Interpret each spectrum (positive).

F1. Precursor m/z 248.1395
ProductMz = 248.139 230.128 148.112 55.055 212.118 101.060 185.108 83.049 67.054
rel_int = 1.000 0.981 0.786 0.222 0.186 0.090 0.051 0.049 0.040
ion = [C13H18N3O2+ precursor] [C13H16N3O+] [C10H14N+] [C4H7+] [C13H14N3+] [C5H9O2+] [C12H13N2+] [C5H7O+] [C5H7+]
Interpretation: Best ion formula, uncertain: C13H18N3O2+. A better scan would help confirm this. It comes off at 167 s.

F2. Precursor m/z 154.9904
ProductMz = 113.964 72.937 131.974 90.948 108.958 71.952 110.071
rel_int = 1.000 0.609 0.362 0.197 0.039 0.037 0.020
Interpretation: Likely inorganic or metal-containing ion. It comes off at 157 s.

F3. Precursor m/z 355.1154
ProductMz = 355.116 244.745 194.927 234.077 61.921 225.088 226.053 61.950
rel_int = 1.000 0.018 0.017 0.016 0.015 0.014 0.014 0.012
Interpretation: Ion formula C18H20NaO6+; adduct and structure open. Another ion of the same compound would help confirm this. It comes off at 160 s.

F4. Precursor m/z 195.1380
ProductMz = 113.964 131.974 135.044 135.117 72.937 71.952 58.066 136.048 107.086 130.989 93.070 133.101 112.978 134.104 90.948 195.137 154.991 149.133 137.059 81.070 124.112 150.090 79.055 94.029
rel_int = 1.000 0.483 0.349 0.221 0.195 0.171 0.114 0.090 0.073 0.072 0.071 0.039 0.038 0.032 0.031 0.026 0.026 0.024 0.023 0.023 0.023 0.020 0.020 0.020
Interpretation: Likely formula C12H18O2 ([M+H]+, ion C12H19O2+). Some main peaks are unassigned, so the spectrum may be mixed. It comes off at 162 s.

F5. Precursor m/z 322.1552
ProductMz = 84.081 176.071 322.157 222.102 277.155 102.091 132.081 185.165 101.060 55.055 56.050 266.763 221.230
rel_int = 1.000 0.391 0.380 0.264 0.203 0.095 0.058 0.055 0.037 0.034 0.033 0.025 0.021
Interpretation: Formula candidates: C19H20N3O2+ (score 0.89, explains 74%). The first would be C19H19N3O2 as [M+H]+. Under C19H20N3O2+: fragments: 222.102 C14H12N3+, 176.071 C10H10NO2+, 132.081 C9H10N+, 102.091 C5H12NO+, 84.081 C5H10N+. It comes off at 159 s.

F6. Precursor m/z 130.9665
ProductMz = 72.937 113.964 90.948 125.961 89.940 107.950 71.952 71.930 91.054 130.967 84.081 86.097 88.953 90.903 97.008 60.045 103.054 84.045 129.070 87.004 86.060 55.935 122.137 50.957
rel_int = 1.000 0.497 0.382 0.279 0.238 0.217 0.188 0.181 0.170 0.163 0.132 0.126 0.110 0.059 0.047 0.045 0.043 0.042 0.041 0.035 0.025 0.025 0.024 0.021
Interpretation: Likely inorganic or metal-containing ion. It comes off at 166 s.

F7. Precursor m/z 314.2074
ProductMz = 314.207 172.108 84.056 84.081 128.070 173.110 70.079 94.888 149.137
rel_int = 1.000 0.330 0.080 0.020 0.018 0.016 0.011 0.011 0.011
ion = [C15H28N3O4+ precursor] [C7H14N3O2+] [C3H6N3+] [C5H10N+] [C6H10NO2+] - - - -
Interpretation: Likely formula C15H27N3O4 ([M+H]+, ion C15H28N3O4+). It comes off at 168 s.
Candidates for C15H27N3O4 [M+H]+, with the chance of each: CC(C)=CCCC(C(=O)O)C1CN(CC(O)CCO)C(=N)N1: 0.45; CC(C)CC1CC(C(=O)O)C2CN(CC(O)CCO)C(=N)N12 (in silico): 0.03; not listed: 0.52

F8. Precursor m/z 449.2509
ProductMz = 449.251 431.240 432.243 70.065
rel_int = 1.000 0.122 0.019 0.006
ion = [C23H38NaO7+ precursor] [C23H36NaO6+] - -
Interpretation: Ion formula C23H38NaO7+; adduct and structure open. A better scan would help confirm this. It comes off at 165 s.

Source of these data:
Sample origin: Rattus norvegicus
Instrument: Q Exactive
Extract: 50% MeOH
Material: cecum
Setting: site MI
Method: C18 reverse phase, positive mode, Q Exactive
Dataset: CMI - SEED - Cecum Metabolomics
